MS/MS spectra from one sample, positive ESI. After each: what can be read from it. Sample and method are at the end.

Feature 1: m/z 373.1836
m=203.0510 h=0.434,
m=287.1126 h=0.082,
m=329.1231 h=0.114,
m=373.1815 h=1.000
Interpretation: Best ion formula, uncertain: C17H26N4NaO4+. Another ion of the same compound would help confirm this. Observed at 0.9 min.

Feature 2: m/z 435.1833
m=123.0798 h=0.057 C8H11O+,
m=135.1169 h=0.066 C10H15+,
m=153.1266 h=0.114 C10H17O+,
m=158.9906 h=0.051 C5H3O6+,
m=192.0663 h=0.049,
m=433.1758 h=0.061,
m=435.1812 h=1.000
Interpretation: Best ion formula, uncertain: C19H31O11+. Another ion of the same compound would help confirm this. Observed at 3.3 min.

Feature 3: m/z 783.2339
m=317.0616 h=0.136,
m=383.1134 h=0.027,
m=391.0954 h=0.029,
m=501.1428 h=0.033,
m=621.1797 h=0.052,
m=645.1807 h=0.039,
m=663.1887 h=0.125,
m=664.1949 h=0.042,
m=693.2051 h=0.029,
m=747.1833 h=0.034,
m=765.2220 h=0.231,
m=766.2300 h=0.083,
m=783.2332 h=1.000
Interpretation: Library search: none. No formula scored well. Precursor loses H2O to 765.2220, C6H10O5 to 621.1797. Observed at 3.5 min.

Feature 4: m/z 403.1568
m=141.0531 h=0.053 C7H9O3+,
m=183.0615 h=0.016,
m=213.0717 h=0.018,
m=243.0832 h=0.074 C9H16NaO6+,
m=285.0928 h=0.151 C11H18NaO7+,
m=286.0991 h=0.017,
m=303.1036 h=0.500 C11H20NaO8+,
m=304.1065 h=0.051,
m=337.0770 h=0.016,
m=403.1567 h=1.000 C16H28NaO10+ (precursor)
Interpretation: Best ion formula, uncertain: C16H28NaO10+. Observed at 3.6 min.

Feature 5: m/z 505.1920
m=130.0841 h=0.037,
m=147.0415 h=0.125,
m=175.0373 h=0.361 C10H7O3+,
m=176.0408 h=0.035,
m=207.0639 h=1.000 C11H11O4+,
m=208.0663 h=0.154,
m=351.1053 h=0.057,
m=352.1597 h=0.050
Interpretation: Tentatively COc1cc(C=CC(=O)OCC2OC(OCC(O)C(C)(O)CO)C(O)C(O)C2O)cc(OC)c1O or a related isomer (C22H32O13, [M+H]+). Class: Fatty Acyls. Observed at 3.6 min.
Structure candidates for C22H32O13 [M+H]+, most likely first: COc1cc(C=CC(=O)OCC2OC(OCC(O)C(C)(O)CO)C(O)C(O)C2O)cc(OC)c1O: 25%; COc1cc(C=CC(=O)OCC2OC(OCC(C)(O)C(O)CO)C(O)C(O)C2O)cc(OC)c1O: 10%; not listed: 65%

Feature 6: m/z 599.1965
m=107.0485 h=1.000 C7H7O+ hydroxybenzyl,
m=205.0480 h=0.128 C11H9O4+,
m=217.0483 h=0.181 C12H9O4+,
m=235.0598 h=0.289 C12H11O5+,
m=247.0589 h=0.204 C13H11O5+,
m=259.0599 h=0.307 C14H11O5+,
m=277.0689 h=0.235 C14H13O6+,
m=289.0698 h=0.216 C15H13O6+,
m=299.0900 h=0.130 C17H15O5+,
m=301.0698 h=0.308 C16H13O6+,
m=311.0901 h=0.194 C18H15O5+,
m=313.0707 h=0.147 C17H13O6+,
m=329.1006 h=0.375 C18H17O6+,
m=341.1009 h=0.482 C19H17O6+,
m=343.0817 h=0.176,
m=353.1005 h=0.549,
m=354.1064 h=0.136,
m=365.1016 h=0.430,
m=377.0997 h=0.243,
m=383.1118 h=0.650,
m=389.1008 h=0.161,
m=395.1107 h=0.768,
m=396.1153 h=0.209,
m=407.1115 h=0.581,
m=413.1238 h=0.267,
m=419.1123 h=0.700 C24H19O7+,
m=425.1217 h=0.249,
m=431.1273 h=0.482,
m=443.1308 h=0.206,
m=449.1214 h=0.289 C25H21O8+,
m=461.1285 h=0.286 C19H25O13+,
m=467.1321 h=0.181 C25H23O9+,
m=479.1321 h=0.311 C26H23O9+,
m=491.1336 h=0.140,
m=497.1452 h=0.263 C19H29O15+,
m=509.1449 h=0.129 C20H29O15+ (C7H6 lost)
Interpretation: Likely Phloretin + C-Hex, C-Hex, O=C(CCc1ccc(O)cc1)c1c(O)c(C2OC(CO)C(O)C(O)C2O)c(O)c(C2OC(CO)C(O)C(O)C2O)c1O (C27H34O15, [M+H]+). Class: Linear 1,3-diarylpropanoids. Observed at 3.7 min.
Structure candidates for C27H34O15 [M+H]+, most likely first: Phloretin + C-Hex, C-Hex, O=C(CCc1ccc(O)cc1)c1c(O)c(C2OC(CO)C(O)C(O)C2O)c(O)c(C2OC(CO)C(O)C(O)C2O)c1O: 76%; O=C(CCc1cc(C2OC(CO)C(O)C(O)C2O)c(O)c(C2OC(CO)C(O)C(O)C2O)c1)c1c(O)cc(O)cc1O: 4%; not listed: 20%

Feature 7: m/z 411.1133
m=81.0325 h=0.043 C5H5O+,
m=85.0283 h=0.122 C4H5O2+,
m=97.0276 h=0.099 C5H5O2+,
m=99.0432 h=0.145 C5H7O2+,
m=103.0380 h=0.139 C4H7O3+,
m=109.0281 h=0.306 C6H5O2+,
m=127.0380 h=1.000 C6H7O3+,
m=128.0417 h=0.051,
m=129.0172 h=0.081 C5H5O4+,
m=145.0495 h=0.183 C6H9O4+,
m=147.0278 h=0.065 C5H7O5+,
m=147.0794 h=0.066 C10H11O+,
m=159.0277 h=0.068 C6H7O5+,
m=165.0913 h=0.165,
m=187.0580 h=0.034,
m=189.0909 h=0.041 C12H13O2+,
m=193.0467 h=0.041,
m=213.0393 h=0.085 C9H9O6+,
m=231.0504 h=0.102
Interpretation: Best ion formula, uncertain: C15H23O13+. Observed at 3.8 min.
Structure candidates for C15H24O14 [M+H-H2O]+, most likely first: O=C(O)CC(=O)OCC1OC(OC2C(CO)OC(O)C(O)C2O)C(O)C(O)C1O (in silico): 11%; O=C(O)CC(=O)OCC1OC(OCC2OC(O)C(O)C(O)C2O)C(O)C(O)C1O (in silico): 6%; not listed: 83%

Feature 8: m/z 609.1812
m=301.0685 h=0.053 C16H13O6+,
m=313.0696 h=0.393 C17H13O6+,
m=314.0708 h=0.075,
m=325.0705 h=0.044 C18H13O6+,
m=343.0803 h=1.000 C18H15O7+,
m=344.0836 h=0.155,
m=353.0999 h=0.065 C20H17O6+,
m=367.0795 h=0.402 C20H15O7+,
m=368.0852 h=0.080,
m=373.0916 h=0.039,
m=379.0779 h=0.072,
m=381.0960 h=0.031,
m=391.0815 h=0.030,
m=397.0913 h=0.222 C21H17O8+,
m=398.0946 h=0.049,
m=409.0917 h=0.230,
m=410.0942 h=0.071,
m=427.1023 h=0.392 C22H19O9+,
m=428.1076 h=0.100,
m=445.1129 h=0.534 C22H21O10+,
m=446.1165 h=0.135,
m=463.1229 h=0.832 C22H23O11+,
m=464.1270 h=0.200,
m=465.1302 h=0.041,
m=609.1809 h=0.094 C28H33O15+ (precursor)
Interpretation: Tentatively Diosmetin 8-C-(2''-rhamnosylglucoside), COc1ccc(-c2cc(=O)c3c(O)cc(O)c(C4OC(CO)C(O)C(O)C4OC4OC(C)C(O)C(O)C4O)c3o2)cc1O or a related isomer (C28H32O15, [M+H]+). Class: Flavonoids. Observed at 3.8 min.

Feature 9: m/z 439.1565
m=85.0287 h=0.053 C4H5O2+,
m=133.0998 h=0.058 C10H13+,
m=135.1156 h=0.086 C10H15+,
m=145.0471 h=0.071 C4H10NaO4+,
m=159.0282 h=0.068 C6H7O5+,
m=173.0916 h=0.061,
m=203.0540 h=0.061 C8H11O6+,
m=227.0496 h=0.101,
m=231.0488 h=0.052 C9H11O7+,
m=243.0451 h=0.055 C8H12NaO7+,
m=245.0602 h=0.122,
m=271.0407 h=0.171 C9H12NaO8+,
m=287.0360 h=0.501 C9H12NaO9+,
m=289.0529 h=0.807,
m=290.0572 h=0.053,
m=353.1565 h=0.173,
m=355.1750 h=0.088 C18H27O7+ (CHNaO3 lost),
m=379.1725 h=0.066,
m=393.1450 h=0.089,
m=394.1523 h=0.057,
m=395.1682 h=0.331,
m=396.1746 h=0.120,
m=397.1834 h=0.432,
m=398.1848 h=0.137,
m=423.1620 h=0.188,
m=437.1367 h=0.053,
m=439.1562 h=1.000 C19H28NaO10+ (precursor)
Interpretation: Likely formula C19H28O10 ([M+Na]+, ion C19H28NaO10+). Observed at 3.9 min.

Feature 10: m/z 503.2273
m=95.0120 h=0.445 C5H3O2+,
m=95.0489 h=0.567 C6H7O+,
m=105.0701 h=0.212 C8H9+,
m=121.0633 h=0.290 C8H9O+,
m=123.0788 h=0.265 C8H11O+,
m=135.0787 h=0.341 C9H11O+,
m=137.0588 h=0.237 C8H9O2+,
m=145.0643 h=0.191 C10H9O+,
m=147.0803 h=0.534 C10H11O+,
m=151.0745 h=0.580 C9H11O2+,
m=159.0793 h=0.299 C11H11O+,
m=161.0582 h=1.000 C10H9O2+,
m=161.0936 h=0.197,
m=163.0763 h=0.217,
m=165.0887 h=0.249,
m=173.0946 h=0.247 C12H13O+,
m=175.0744 h=0.495 C11H11O2+,
m=175.1106 h=0.345 C12H15O+,
m=185.0953 h=0.195 C13H13O+,
m=187.1105 h=0.233 C13H15O+,
m=193.0831 h=0.375,
m=199.1091 h=0.275,
m=213.1262 h=0.233 C15H17O+,
m=217.1211 h=0.190 C14H17O2+,
m=225.1118 h=0.458 C12H17O4+,
m=227.1050 h=0.239 C15H15O2+,
m=245.1178 h=0.260,
m=255.1355 h=0.190 C17H19O2+,
m=277.1554 h=0.268 C20H21O+,
m=291.1731 h=0.306 C21H23O+,
m=293.1537 h=0.231 C20H21O2+,
m=309.1837 h=0.240 C21H25O2+,
m=319.1696 h=0.353,
m=337.1784 h=0.402 C22H25O3+,
m=365.1756 h=0.277,
m=383.1834 h=0.306 C23H27O5+
Interpretation: Likely formula C27H34O9 ([M+H]+, ion C27H35O9+). Observed at 4.0 min.

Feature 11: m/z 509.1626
m=141.0497 h=0.060,
m=147.0420 h=0.023,
m=175.0367 h=0.042,
m=207.0652 h=0.119 C11H11O4+,
m=208.0682 h=0.022,
m=307.1324 h=0.031 C20H19O3+,
m=349.0905 h=0.024 C17H17O8+,
m=355.0668 h=0.028,
m=389.1677 h=0.016,
m=391.0981 h=0.097 C19H19O9+,
m=392.1056 h=0.020,
m=409.1101 h=0.326 C19H21O10+,
m=410.1114 h=0.031,
m=451.1708 h=0.016,
m=494.1676 h=0.026,
m=509.1628 h=1.000 C24H29O12+ (precursor)
Interpretation: Best ion formula, uncertain: C24H29O12+. This scan alone may not settle the call. Observed at 4.2 min.

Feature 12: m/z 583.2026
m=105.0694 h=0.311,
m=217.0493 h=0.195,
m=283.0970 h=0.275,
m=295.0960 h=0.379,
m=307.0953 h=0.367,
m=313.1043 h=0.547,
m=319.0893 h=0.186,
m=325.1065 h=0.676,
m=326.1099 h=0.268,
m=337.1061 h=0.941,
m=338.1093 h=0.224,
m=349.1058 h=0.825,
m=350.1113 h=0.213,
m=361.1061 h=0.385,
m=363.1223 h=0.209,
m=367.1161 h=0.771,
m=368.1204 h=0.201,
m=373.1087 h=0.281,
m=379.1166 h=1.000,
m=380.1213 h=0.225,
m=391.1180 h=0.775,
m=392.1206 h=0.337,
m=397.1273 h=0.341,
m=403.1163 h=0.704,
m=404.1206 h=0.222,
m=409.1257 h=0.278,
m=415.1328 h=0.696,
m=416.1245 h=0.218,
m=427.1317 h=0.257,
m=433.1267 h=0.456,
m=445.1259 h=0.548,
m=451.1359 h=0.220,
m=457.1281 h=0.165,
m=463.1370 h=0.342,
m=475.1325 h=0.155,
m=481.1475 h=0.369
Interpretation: Likely O=C(CCc1ccccc1)c1c(O)c(C2OC(CO)C(O)C(O)C2O)c(O)c(C2OC(CO)C(O)C(O)C2O)c1O (C27H34O14, [M+H]+). Some main peaks are unassigned, so the spectrum may be mixed. Observed at 4.3 min.

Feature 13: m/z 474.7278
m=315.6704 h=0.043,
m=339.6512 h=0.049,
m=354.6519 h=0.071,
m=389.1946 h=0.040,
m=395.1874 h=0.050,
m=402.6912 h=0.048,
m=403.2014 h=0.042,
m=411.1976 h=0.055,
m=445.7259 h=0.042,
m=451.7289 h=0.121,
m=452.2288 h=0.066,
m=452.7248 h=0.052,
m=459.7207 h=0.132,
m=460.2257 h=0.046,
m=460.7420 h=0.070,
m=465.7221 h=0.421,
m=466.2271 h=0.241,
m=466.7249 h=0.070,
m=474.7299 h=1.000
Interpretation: Reads as inorganic or metal-containing ion. Observed at 5.0 min.

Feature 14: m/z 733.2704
m=81.0339 h=0.106 C5H5O+,
m=109.0280 h=0.237 C6H5O2+,
m=127.0379 h=1.000 C6H7O3+,
m=128.0410 h=0.077,
m=145.0509 h=0.075,
m=161.0580 h=0.321 C10H9O2+,
m=175.0733 h=0.089 C11H11O2+,
m=213.0373 h=0.334 C9H9O6+,
m=225.1267 h=0.084 C16H17O+,
m=227.1035 h=0.106,
m=231.0469 h=0.061,
m=279.1394 h=0.102,
m=289.1174 h=0.066,
m=293.1481 h=0.056,
m=295.1324 h=0.071 C19H19O3+,
m=307.1298 h=0.073 C20H19O3+,
m=309.1501 h=0.072,
m=321.1489 h=0.090,
m=323.1641 h=0.063 C21H23O3+,
m=335.1256 h=0.072 C21H19O4+,
m=349.1430 h=0.102 C22H21O4+,
m=353.1729 h=0.080 C22H25O4+,
m=363.1587 h=0.060 C23H23O4+,
m=367.1560 h=0.071 C15H27O10+,
m=377.1383 h=0.054 C23H21O5+,
m=381.1729 h=0.163 C16H29O10+,
m=383.1846 h=0.084 C23H27O5+,
m=395.1465 h=0.071 C23H23O6+,
m=399.1809 h=0.113,
m=409.1609 h=0.056 C24H25O6+,
m=427.1693 h=0.066,
m=487.1954 h=0.087 C26H31O9+,
m=553.2022 h=0.084 C30H33O10+,
m=715.2603 h=0.662,
m=716.2636 h=0.260,
m=717.2643 h=0.062
Interpretation: Best ion formula, uncertain: C36H45O16+. Observed at 5.4 min.

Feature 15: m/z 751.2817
m=109.0270 h=0.192 C6H5O2+,
m=127.0381 h=0.322 C6H7O3+,
m=135.0777 h=0.130,
m=147.0785 h=0.112,
m=161.0581 h=1.000 C10H9O2+,
m=175.0740 h=0.196 C11H11O2+,
m=227.1061 h=0.201 C15H15O2+,
m=309.1475 h=0.142 C20H21O3+,
m=321.1510 h=0.117 C14H25O8+,
m=323.1637 h=0.139 C21H23O3+,
m=337.1767 h=0.121 C22H25O3+,
m=339.1571 h=0.145 C21H23O4+,
m=349.1410 h=0.140 C22H21O4+,
m=351.1544 h=0.189,
m=353.1743 h=0.159 C22H25O4+,
m=365.1712 h=0.159 C23H25O4+,
m=367.1559 h=0.173 C15H27O10+,
m=377.1368 h=0.123 C23H21O5+,
m=381.1700 h=0.283,
m=383.1824 h=0.664 C23H27O5+,
m=384.1859 h=0.156,
m=385.1986 h=0.188 C23H29O5+,
m=395.1544 h=0.141 C16H27O11+,
m=399.1794 h=0.940 C23H27O6+,
m=400.1823 h=0.242,
m=407.2101 h=0.126,
m=409.1610 h=0.118 C24H25O6+,
m=417.1903 h=0.133 C23H29O7+,
m=425.1945 h=0.166 C25H29O6+,
m=427.1740 h=0.191 C24H27O7+,
m=443.2089 h=0.130 C18H35O12+,
m=445.1842 h=0.229 C24H29O8+,
m=457.2223 h=0.302 C26H33O7+,
m=458.2186 h=0.121 C33H30O2+•,
m=503.2279 h=0.704,
m=504.2316 h=0.203
Interpretation: Best ion formula, uncertain: C36H47O17+. Observed at 5.4 min.

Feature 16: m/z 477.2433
m=154.0465 h=0.112,
m=185.0378 h=0.052,
m=228.0857 h=0.255,
m=315.1918 h=1.000 C18H28NaO3+,
m=316.1941 h=0.222,
m=477.2481 h=0.341 C24H38NaO8+ (precursor)
Interpretation: Likely formula C24H38O8 ([M+Na]+, ion C24H38NaO8+). This scan alone may not settle the call. Observed at 5.6 min.

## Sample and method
Source given for the study: food metagenome
Mass spectrometer: maXis
Extract: ethanol-water (19:1)
Setting: solid material, frozen
Food category: food_source_plant
Method: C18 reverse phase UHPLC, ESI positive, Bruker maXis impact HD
Material: Kumquat_peel
Project: GFOP - Food - Beverage - Data set 1
Repository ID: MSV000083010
